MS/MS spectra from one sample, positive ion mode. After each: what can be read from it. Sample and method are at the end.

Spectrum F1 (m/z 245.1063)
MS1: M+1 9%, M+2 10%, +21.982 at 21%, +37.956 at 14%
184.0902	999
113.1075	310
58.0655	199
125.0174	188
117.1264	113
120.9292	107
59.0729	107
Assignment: The ion is C9H17N4O2S+. This scan alone may not settle the call. RT 531 s. Collision energy 50.
Peak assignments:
- m/z 58.0655 C3H8N+
- m/z 113.1075 C6H13N2+
- m/z 117.1264 C7H17O+
- m/z 125.0174 C5H5N2S+
- m/z 184.0902 C8H14N3S+ (CH3NO2 lost)

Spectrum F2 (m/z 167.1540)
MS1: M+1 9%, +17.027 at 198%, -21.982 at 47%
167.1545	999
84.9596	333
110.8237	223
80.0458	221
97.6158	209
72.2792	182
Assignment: The ion is C10H19N2+. This scan alone may not settle the call. Much of the strong signal is not assigned to this ion. RT 531 s. Collision energy 50.

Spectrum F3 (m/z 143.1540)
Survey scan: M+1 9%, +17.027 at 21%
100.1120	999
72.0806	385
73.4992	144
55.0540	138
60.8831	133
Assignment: The ion is C8H19N2+. RT 531 s. Collision energy 50.
Peak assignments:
- m/z 55.0540 C4H7+ (C4H12N2 lost)
- m/z 72.0806 C4H10N+ (C4H9N lost)
- m/z 100.1120 C6H14N+ (C2H5N lost)

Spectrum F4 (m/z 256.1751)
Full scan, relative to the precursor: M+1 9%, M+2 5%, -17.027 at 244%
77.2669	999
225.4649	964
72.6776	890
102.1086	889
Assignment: Ion formula probably C10H26NO6+. Another ion of the same compound would help confirm this. Much of the strong signal is not assigned to this ion. RT 531 s. Collision energy 50.

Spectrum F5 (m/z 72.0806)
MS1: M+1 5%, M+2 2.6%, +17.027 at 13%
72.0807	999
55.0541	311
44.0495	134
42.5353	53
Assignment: Likely formula C4H9N ([M+H]+, ion C4H10N+). RT 531 s. Collision energy 50.
Structure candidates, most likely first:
- Pyrrolidine, C1CCNC1 as [M+H]+ (22%)
- 1-aminobutan-2-ol, CCC(O)CN as [M+H-H2O]+ (3%)
- none of these (75%)
Peak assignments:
- m/z 44.0495 C2H6N+ (C2H4 lost)
- m/z 55.0541 C4H7+ (NH3 lost)
- m/z 72.0807 precursor

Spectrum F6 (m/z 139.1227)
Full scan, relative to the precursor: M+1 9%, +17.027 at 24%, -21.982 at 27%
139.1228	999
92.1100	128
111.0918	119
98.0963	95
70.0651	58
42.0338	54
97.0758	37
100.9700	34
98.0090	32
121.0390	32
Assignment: The ion is C8H15N2+. RT 531 s. Collision energy 50.
Peak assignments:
- m/z 42.0338 C2H4N+ (C6H11N lost)
- m/z 70.0651 C4H8N+ (C4H7N lost)
- m/z 97.0758 C5H9N2+ (C3H6 lost)
- m/z 98.0963 C6H12N+ (C2H3N lost)
- m/z 111.0918 C6H11N2+ (C2H4 lost)
- m/z 139.1228 precursor

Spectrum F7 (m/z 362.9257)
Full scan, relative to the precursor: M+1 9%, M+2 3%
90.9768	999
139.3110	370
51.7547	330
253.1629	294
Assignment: Reads as salt cluster ion (C5HO6F6Na4+). This scan alone may not settle the call. RT 531 s. Collision energy 50.

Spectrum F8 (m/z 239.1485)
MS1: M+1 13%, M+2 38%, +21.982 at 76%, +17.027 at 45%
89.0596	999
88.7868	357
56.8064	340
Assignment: The ion is C10H23O6+. This scan alone may not settle the call. RT 531 s. Collision energy 50.
Structure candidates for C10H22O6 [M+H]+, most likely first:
- pentaethylene glycol, OCCOCCOCCOCCOCCO (42%)
- none of these (58%)
Peak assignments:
- m/z 89.0596 C4H9O2+

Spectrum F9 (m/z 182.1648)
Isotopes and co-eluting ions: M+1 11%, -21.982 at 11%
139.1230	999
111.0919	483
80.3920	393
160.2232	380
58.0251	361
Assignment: Likely formula C10H19N3 ([M+H]+, ion C10H20N3+). RT 531 s. Collision energy 50.
Peak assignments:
- m/z 111.0919 C6H11N2+ (C4H9N lost)
- m/z 139.1230 C8H15N2+ (C2H5N lost)

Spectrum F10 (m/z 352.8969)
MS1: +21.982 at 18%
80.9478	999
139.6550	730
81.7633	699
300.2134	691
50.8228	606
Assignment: Likely inorganic or metal-containing ion. This scan alone may not settle the call. RT 532 s. Collision energy 50.

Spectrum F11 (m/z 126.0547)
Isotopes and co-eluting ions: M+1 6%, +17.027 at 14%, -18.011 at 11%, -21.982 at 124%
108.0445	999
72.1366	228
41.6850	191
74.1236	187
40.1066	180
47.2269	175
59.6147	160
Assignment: The ion is C6H8NO2+. This scan alone may not settle the call. RT 532 s. Collision energy 50.

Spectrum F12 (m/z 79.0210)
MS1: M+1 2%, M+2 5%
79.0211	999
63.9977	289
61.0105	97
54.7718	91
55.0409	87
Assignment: Likely Dimethyl sulfoxide, C[S+](C)[O-] (C2H6OS, [M+H]+). RT 532 s. Collision energy 50.
Structure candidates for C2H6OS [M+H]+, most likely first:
- Dimethyl sulfoxide, C[S+](C)[O-] (87%)
- 2-Mercaptoethanol, OCCS (4%)
- none of these (9%)
Peak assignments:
- m/z 61.0105 C2H5S+ (H2O lost)
- m/z 79.0211 precursor

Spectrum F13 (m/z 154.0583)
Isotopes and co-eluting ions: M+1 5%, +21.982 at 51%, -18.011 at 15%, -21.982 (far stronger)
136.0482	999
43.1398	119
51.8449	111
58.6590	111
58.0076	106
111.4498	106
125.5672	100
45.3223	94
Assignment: The ion is C4H9N3NaO2+. This scan alone may not settle the call. RT 532 s. Collision energy 50.
Structure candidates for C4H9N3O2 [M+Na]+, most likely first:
- Creatine, CN(CC(=O)O)C(=N)N (14%)
- 3-Guanidinopropionic acid, NC(N)=NCCC(=O)O (4%)
- none of these (82%)
Peak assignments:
- m/z 136.0482 C4H7N3NaO+ (H2O lost)

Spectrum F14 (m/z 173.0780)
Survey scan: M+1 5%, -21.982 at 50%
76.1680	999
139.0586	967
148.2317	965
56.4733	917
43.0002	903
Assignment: The ion is C6H14NaO4+. Another ion of the same compound would help confirm this. Much of the strong signal is not assigned to this ion. RT 532 s. Collision energy 50.

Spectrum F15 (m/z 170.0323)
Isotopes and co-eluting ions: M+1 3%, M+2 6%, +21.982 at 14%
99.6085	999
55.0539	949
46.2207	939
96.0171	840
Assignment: The ion is C4H9KN3O2+. Another ion of the same compound would help confirm this. Much of the strong signal is not assigned to this ion. RT 533 s. Collision energy 50.

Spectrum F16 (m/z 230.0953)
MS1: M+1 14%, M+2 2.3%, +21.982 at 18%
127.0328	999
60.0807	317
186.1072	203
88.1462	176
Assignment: The ion is C9H16N3O2S+. RT 533 s. Collision energy 50.
Peak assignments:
- m/z 60.0807 C3H10N+
- m/z 127.0328 C5H7N2S+

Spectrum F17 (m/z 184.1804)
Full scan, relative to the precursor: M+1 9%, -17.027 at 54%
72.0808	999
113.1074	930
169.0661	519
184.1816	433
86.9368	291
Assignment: Likely formula C10H21N3 ([M+H]+, ion C10H22N3+). RT 533 s. Collision energy 50.
Peak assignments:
- m/z 72.0808 C4H10N+
- m/z 113.1074 C6H13N2+ (C4H9N lost)
- m/z 184.1816 precursor

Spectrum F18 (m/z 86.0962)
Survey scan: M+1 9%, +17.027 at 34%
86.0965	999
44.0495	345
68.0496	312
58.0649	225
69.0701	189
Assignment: Likely formula C5H11N ([M+H]+, ion C5H12N+). RT 534 s. Collision energy 50.
Structure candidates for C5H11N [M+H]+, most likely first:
- Piperidine, C1CCNCC1 (21%)
- 2-ethyl-3-methylaziridine, CCC1NC1C (13%)
- N-butylmethanimine, C=NCCCC (3%)
- none of these (63%)
Peak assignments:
- m/z 44.0495 C2H6N+ (C3H6 lost)
- m/z 58.0649 C3H8N+ (C2H4 lost)
- m/z 69.0701 C5H9+ (NH3 lost)
- m/z 86.0965 precursor

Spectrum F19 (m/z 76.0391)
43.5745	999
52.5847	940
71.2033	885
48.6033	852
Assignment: Ion formula probably C2H6NO2+. This scan alone may not settle the call. Much of the strong signal is not assigned to this ion. RT 534 s. Collision energy 50.

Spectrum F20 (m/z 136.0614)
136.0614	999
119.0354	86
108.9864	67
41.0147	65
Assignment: The ion is C5H6N5+. The spectrum may be mixed. RT 534 s. Collision energy 50.

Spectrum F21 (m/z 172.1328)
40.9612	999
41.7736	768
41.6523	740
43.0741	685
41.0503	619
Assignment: The ion is C9H18NO2+. This scan alone may not settle the call. Much of the strong signal is not assigned to this ion. The spectrum may be mixed. RT 534 s. Collision energy 50.

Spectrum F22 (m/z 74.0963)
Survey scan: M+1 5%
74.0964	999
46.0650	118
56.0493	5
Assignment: The ion is C4H12N+. Class: Organonitrogen compounds. May be an in-source fragment. RT 535 s. Collision energy 50.
Peak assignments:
- m/z 46.0650 C2H8N+ (C2H4 lost)
- m/z 74.0964 precursor

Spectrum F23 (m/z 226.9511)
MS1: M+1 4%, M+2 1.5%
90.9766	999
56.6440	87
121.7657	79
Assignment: Likely inorganic or metal-containing ion. This scan alone may not settle the call. RT 535 s. Collision energy 50.

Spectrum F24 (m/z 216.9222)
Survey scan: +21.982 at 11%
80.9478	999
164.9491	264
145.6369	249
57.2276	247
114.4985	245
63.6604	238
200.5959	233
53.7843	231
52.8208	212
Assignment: Reads as salt cluster ion (C2H2O4ClNa4+). This scan alone may not settle the call. RT 535 s. Collision energy 50.

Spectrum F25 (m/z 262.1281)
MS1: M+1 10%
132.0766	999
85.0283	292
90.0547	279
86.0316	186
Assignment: The ion is C11H20NO6+. This scan alone may not settle the call. RT 535 s. Collision energy 50.

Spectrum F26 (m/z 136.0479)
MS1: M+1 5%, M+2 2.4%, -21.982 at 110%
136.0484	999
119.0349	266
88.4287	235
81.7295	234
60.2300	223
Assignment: The ion is C4H7N3NaO+. Another ion of the same compound would help confirm this. RT 535 s. Collision energy 50.

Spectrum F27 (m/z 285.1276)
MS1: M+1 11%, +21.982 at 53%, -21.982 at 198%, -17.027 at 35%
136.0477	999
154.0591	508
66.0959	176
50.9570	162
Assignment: [2M+Na]+ of C4H9N3O2; best candidate, uncertain: Creatine, CN(CC(=O)O)C(=N)N. Class: Carboxylic acids and derivatives. Another ion of the same compound would help confirm this. RT 536 s. Collision energy 50.
Peak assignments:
- m/z 136.0477 C4H7N3NaO+
- m/z 154.0591 C4H9N3NaO2+

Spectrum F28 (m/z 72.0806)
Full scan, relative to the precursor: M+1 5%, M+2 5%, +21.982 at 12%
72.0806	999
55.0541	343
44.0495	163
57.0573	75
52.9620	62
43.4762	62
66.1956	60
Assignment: Likely formula C4H9N ([M+H]+, ion C4H10N+). RT 536 s. Collision energy 50.
Structure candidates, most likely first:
- Pyrrolidine, C1CCNC1 as [M+H]+ (21%)
- 1-amino-2-methylpropan-2-ol, CC(C)(O)CN as [M+H-H2O]+ (5%)
- none of these (74%)
Peak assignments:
- m/z 44.0495 C2H6N+ (C2H4 lost)
- m/z 55.0541 C4H7+ (NH3 lost)
- m/z 72.0806 precursor

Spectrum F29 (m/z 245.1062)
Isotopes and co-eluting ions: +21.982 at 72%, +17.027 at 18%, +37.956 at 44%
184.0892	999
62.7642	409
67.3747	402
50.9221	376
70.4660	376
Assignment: The ion is C9H17N4O2S+. This scan alone may not settle the call. Much of the strong signal is not assigned to this ion. RT 536 s. Collision energy 50.

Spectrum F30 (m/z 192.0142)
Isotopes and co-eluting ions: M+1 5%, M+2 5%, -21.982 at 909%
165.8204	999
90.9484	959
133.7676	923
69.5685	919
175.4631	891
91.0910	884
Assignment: Ion formula probably C4H8KN3NaO2+. Another ion of the same compound would help confirm this. Much of the strong signal is not assigned to this ion. RT 536 s. Collision energy 50.

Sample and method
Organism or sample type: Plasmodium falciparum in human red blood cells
MS platform: Thermo Orbitrap Exploris 240
Time: 8 h
Strain: PfD7-GFP
Dose: 41 µM
Health: infected
Material: red blood cells
Sample: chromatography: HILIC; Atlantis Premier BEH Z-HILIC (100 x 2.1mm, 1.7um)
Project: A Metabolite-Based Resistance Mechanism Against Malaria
